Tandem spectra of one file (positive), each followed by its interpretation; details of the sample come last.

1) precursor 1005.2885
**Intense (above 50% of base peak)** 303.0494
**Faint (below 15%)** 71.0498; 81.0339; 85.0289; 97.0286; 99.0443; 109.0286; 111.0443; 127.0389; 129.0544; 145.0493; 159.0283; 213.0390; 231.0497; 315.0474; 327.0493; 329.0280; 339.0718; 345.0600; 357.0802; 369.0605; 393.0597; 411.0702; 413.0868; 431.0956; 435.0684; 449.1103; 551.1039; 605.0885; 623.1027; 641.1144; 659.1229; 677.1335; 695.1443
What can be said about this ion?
Tentative composition C46H53O25+. Confidence 0.63. It comes off at 5.0 min.
Annotated peaks: 85.0289 = C4H5O2+; 109.0286 = C6H5O2+; 127.0389 = C6H7O3+; 303.0494 = C15H11O7+; 345.0600 = C17H13O8+; 411.0702 = C21H15O9+; 659.1229 = C30H27O17+; 695.1443 = C30H31O19+

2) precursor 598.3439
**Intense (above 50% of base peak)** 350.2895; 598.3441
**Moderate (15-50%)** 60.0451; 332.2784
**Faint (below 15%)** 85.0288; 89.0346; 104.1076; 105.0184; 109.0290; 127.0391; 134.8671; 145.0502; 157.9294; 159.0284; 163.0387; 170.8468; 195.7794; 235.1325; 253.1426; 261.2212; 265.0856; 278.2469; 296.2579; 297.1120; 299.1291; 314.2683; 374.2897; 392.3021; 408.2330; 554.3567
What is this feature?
C27H52NO13+; most likely C27H51NO13 as [M+H]+. No structure assigned. Confidence 0.75. It comes off at 4.7 min.
Annotated peaks: 60.0451 = C2H6NO+; 85.0288 = C4H5O2+; 127.0391 = C6H7O3+; 145.0502 = C6H9O4+; 235.1325 = C14H19O3+; 253.1426 = C14H21O4+; 278.2469 = C18H32NO+; 296.2579 = C18H34NO2+; 297.1120 = C18H17O4+; 299.1291 = C18H19O4+; 314.2683 = C18H36NO3+; 332.2784 = C18H38NO4+; 350.2895 = C18H40NO5+; 554.3567 = C26H52NO11+ (loss of CO2); 598.3441 = C27H52NO13+ (precursor)

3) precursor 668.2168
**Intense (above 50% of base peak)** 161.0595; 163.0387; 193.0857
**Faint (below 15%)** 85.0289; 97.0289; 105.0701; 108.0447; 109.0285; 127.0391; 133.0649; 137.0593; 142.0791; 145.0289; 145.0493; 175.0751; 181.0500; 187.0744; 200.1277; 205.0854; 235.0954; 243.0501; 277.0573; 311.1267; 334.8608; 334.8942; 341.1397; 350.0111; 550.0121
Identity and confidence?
Tentative composition C30H38NO16+. Confidence 0.51. It comes off at 4.7 min.
Annotated peaks: 109.0285 = C6H5O2+; 127.0391 = C6H7O3+; 133.0649 = C9H9O+; 137.0593 = C8H9O2+; 161.0595 = C10H9O2+; 163.0387 = C9H7O3+; 193.0857 = C11H13O3+

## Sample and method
Organism or sample type: Euonymus atropurpureus
Instrument: Orbitrap Fusion
Setting: botanical garden, adult live plants
Material: leaf
Dataset: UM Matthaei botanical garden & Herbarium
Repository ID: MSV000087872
